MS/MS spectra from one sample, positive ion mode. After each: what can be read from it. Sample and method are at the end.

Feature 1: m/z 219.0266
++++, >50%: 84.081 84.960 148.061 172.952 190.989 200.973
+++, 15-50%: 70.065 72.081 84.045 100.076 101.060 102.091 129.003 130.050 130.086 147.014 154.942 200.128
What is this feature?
Fragments with one fitting formula: 130.050 C5H8NO3+, 84.045 C4H6NO+, 70.065 C4H8N+. Often a marker: 84.045 (glutamate or glutamine fragment), 70.065 (proline immonium); isomers are possible. No confident formula. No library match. RT 16 s.

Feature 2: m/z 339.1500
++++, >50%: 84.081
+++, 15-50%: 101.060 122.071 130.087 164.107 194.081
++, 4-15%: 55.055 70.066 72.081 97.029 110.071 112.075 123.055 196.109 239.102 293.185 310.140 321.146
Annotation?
Fragments with one fitting formula: 130.087 C6H12NO2+, 122.071 C6H8N3+, 110.071 C5H8N3+, 101.060 C5H9O2+, 97.029 C5H5O2+, 84.081 C5H10N+, 72.081 C4H10N+, 70.066 C4H8N+, 55.055 C4H7+. Often a marker: 84.081 (lysine or pipecolate immonium); isomers are possible. No confident formula. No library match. RT 31 s.

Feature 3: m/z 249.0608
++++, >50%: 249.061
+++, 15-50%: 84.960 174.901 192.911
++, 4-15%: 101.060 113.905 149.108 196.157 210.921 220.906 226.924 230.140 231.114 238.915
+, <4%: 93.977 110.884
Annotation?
Fragments with one fitting formula: 101.060 C5H9O2+. No confident formula. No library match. RT 56 s.

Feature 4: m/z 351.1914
++++, >50%: 351.192 [precursor]
++, 4-15%: 84.081 [C5H10N+] 170.031 228.749 251.139 [C13H19N2O3+]
Which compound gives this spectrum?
Likely formula C18H26N2O5 ([M+H]+, ion C18H27N2O5+). RT 116 s.
Candidates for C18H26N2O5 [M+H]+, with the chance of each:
COC(=O)c1ccc(OCC2CCCN2C(=O)OC(C)(C)C)c(N)c1: 27%
other: 73%

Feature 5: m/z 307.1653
++++, >50%: 307.165 [precursor]
++, 4-15%: 83.089 84.081 [C5H10N+] 86.005 106.056 116.071 [C5H10NO2+] 259.145 [C15H19N2O2+] 263.175 [C15H23N2O2+]
Annotation?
Best ion formula, uncertain: C16H23N2O4+. Another ion of the same compound would help confirm this. RT 128 s.

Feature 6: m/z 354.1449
++++, >50%: 130.066 [C9H8N+] 150.055 [C8H8NO2+] 152.071 [C8H10NO2+] 281.127
+++, 15-50%: 84.081 [C5H10N+] 159.092 [C10H11N2+] 163.087 [C9H11N2O+] 181.098 [C9H13N2O2+] 225.087 [C10H13N2O4+] 249.104 [C16H13N2O+] 275.119 [C18H15N2O+] 310.156 [C18H20N3O2+] 354.144 [precursor]
++, 4-15%: 70.066 [C4H8N+] 207.076 [C10H11N2O3+] 267.112 [C16H15N2O2+] 292.145 [C18H18N3O+] 293.126
Best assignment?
Likely formula C19H19N3O4 ([M+H]+, ion C19H20N3O4+). RT 152 s.
Candidates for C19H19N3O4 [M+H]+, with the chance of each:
Cc1ncc(CO)c(C2NC(C(=O)O)Cc3c2[nH]c2ccccc32)c1O: 46%
Cc1ncc(CO)c(C=NC(Cc2c[nH]c3ccccc23)C(=O)O)c1O: 9%
O=C(O)C1=CC(=CC=NC(Cc2c[nH]c3ccccc23)C(=O)O)CCN1: 3%
other: 42%

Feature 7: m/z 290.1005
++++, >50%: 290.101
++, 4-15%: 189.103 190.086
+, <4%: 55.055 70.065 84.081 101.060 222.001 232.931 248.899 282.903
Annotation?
Fragments with one fitting formula: 101.060 C5H9O2+, 84.081 C5H10N+, 70.065 C4H8N+, 55.055 C4H7+. Often a marker: 84.081 (lysine or pipecolate immonium); isomers are possible. No confident formula. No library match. RT 153 s.

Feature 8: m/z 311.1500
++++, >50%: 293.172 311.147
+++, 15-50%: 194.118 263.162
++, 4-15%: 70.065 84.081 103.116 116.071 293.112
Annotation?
Fragments with one fitting formula: 116.071 C5H10NO2+, 84.081 C5H10N+, 70.065 C4H8N+. Often a marker: 84.081 (lysine or pipecolate immonium); isomers are possible. No confident formula. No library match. RT 154 s.

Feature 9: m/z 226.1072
++++, >50%: 126.055 [C6H8NO2+] 226.108 [precursor]
+++, 15-50%: 90.977 101.060 [C5H9O2+]
++, 4-15%: 55.001 55.055 [C4H7+] 60.069 64.997 83.049 [C5H7O+] 84.960 110.072 134.863 143.997 162.007 179.106 222.151
Identity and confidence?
Best ion formula, uncertain: C11H16NO4+. A better scan would help confirm this. RT 199 s.
Candidates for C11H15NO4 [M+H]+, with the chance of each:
5-(3-hydroxy-2-methyl-4-oxo-1-pyridinyl)pentanoic acid, Cc1c(O)c(=O)ccn1CCCCC(=O)O: 18%
other: 82%

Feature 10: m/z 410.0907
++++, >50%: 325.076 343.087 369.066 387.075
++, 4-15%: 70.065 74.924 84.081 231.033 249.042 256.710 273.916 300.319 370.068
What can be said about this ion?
Fragments with one fitting formula: 84.081 C5H10N+, 70.065 C4H8N+. No confident formula. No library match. RT 206 s.

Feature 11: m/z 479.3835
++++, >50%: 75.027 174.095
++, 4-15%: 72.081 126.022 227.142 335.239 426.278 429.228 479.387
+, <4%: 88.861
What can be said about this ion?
Ion formula C28H51N2O4+; adduct and structure open. A better scan would help confirm this. Much of the strong signal is not assigned to this ion. RT 223 s.

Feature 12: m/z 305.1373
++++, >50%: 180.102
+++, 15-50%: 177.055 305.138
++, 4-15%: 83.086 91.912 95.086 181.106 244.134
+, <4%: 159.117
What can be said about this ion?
Ion formula C17H21O5+; adduct and structure open. A better scan would help confirm this. Much of the strong signal is not assigned to this ion. RT 229 s.

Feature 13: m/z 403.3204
++++, >50%: 385.313
+++, 15-50%: 81.070 [C6H9+] 95.086 [C7H11+] 107.086 [C8H11+] 119.085 [C9H11+] 135.117 [C10H15+] 145.101 [C11H13+] 147.117 [C11H15+] 159.116 [C12H15+] 161.132 [C12H17+] 213.163 [C16H21+] 253.195
++, 4-15%: 93.070 [C7H9+] 107.049 [C7H7O+] 109.101 [C8H13+] 129.091 [C7H13O2+] 133.102 [C10H13+] 199.148 [C15H19+]
Identity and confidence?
Ion formula C26H43O3+; adduct and structure open. Class: Steroids and steroid derivatives. RT 288 s.

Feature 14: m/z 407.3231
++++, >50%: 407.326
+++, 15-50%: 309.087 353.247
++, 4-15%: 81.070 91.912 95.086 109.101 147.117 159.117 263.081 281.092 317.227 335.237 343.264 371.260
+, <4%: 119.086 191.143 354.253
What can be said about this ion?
Best ion formula, uncertain: C22H44N2NaO3+. Another ion of the same compound would help confirm this. RT 293 s.

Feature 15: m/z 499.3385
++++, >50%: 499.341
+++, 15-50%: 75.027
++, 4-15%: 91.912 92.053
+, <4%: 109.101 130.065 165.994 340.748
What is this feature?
Fragments with one fitting formula: 130.065 C9H8N+, 109.101 C8H13+. No confident formula. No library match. RT 294 s.

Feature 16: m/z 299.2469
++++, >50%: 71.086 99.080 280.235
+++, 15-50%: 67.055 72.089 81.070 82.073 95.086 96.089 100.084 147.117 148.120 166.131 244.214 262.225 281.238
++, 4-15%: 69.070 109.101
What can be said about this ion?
Fragments with one fitting formula: 147.117 C11H15+, 109.101 C8H13+, 95.086 C7H11+, 81.070 C6H9+, 71.086 C5H11+, 69.070 C5H9+, 67.055 C5H7+. No confident formula. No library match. RT 339 s.

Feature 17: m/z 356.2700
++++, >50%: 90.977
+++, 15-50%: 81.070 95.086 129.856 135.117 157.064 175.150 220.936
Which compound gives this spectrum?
Fragments with one fitting formula: 135.117 C10H15+, 95.086 C7H11+, 81.070 C6H9+. No confident formula. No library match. RT 376 s.

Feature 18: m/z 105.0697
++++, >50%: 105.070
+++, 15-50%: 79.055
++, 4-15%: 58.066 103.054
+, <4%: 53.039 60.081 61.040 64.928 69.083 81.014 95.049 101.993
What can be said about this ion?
Ion formula C8H9+; adduct and structure open. RT 380 s.

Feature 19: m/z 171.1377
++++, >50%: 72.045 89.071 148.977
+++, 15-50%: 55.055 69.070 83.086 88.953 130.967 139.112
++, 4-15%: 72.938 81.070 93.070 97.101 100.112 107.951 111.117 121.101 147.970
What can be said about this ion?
Likely formula C10H18O2 ([M+H]+, ion C10H19O2+). Much of the strong signal is not assigned to this ion. RT 380 s.

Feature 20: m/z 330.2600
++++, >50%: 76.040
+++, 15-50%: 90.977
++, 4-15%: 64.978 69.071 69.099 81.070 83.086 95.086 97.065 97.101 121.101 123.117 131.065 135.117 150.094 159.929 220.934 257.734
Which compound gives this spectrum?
Fragments with one fitting formula: 123.117 C9H15+, 121.101 C9H13+, 97.101 C7H13+, 97.065 C6H9O+, 95.086 C7H11+, 83.086 C6H11+, 81.070 C6H9+, 76.040 C2H6NO2+, 69.071 C5H9+. No confident formula. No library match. RT 385 s.

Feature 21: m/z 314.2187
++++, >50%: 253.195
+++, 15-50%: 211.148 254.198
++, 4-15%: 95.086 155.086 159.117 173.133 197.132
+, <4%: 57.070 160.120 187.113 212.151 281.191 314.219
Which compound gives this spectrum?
Fragments with one fitting formula: 173.133 C13H17+, 159.117 C12H15+, 95.086 C7H11+. No confident formula. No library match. RT 400 s.

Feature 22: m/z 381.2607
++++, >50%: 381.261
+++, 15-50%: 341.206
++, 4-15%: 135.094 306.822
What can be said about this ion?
Best ion formula, uncertain: C20H38NaO5+. Another ion of the same compound would help confirm this. RT 406 s.

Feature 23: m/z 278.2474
++++, >50%: 278.247 [precursor]
+++, 15-50%: 80.948 110.060 [C6H8NO+] 250.253 [C17H32N+]
++, 4-15%: 52.060 64.978 93.070 [C7H9+] 96.044 [C5H6NO+] 123.118 [C9H15+] 170.046 187.836 249.992
Annotation?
Likely formula C18H31NO ([M+H]+, ion C18H32NO+). RT 442 s.

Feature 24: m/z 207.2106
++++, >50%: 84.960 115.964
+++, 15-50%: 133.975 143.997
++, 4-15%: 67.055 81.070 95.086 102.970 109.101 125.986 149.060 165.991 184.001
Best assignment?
Best ion formula, uncertain: C15H27+. The call may need more than this one scan. Much of the strong signal is not assigned to this ion. RT 448 s.

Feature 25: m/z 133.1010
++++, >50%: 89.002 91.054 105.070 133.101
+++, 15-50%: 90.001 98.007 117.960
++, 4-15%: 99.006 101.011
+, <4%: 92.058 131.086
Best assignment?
Ion formula C10H13+; adduct and structure open. RT 452 s.

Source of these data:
Organism or sample type: Rattus norvegicus
Acquired on: Q Exactive
Preparation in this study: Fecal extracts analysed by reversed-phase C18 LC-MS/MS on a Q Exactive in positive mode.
Material: feces
Treatment: control diet
Title: ONR Primary - Rat - fecal
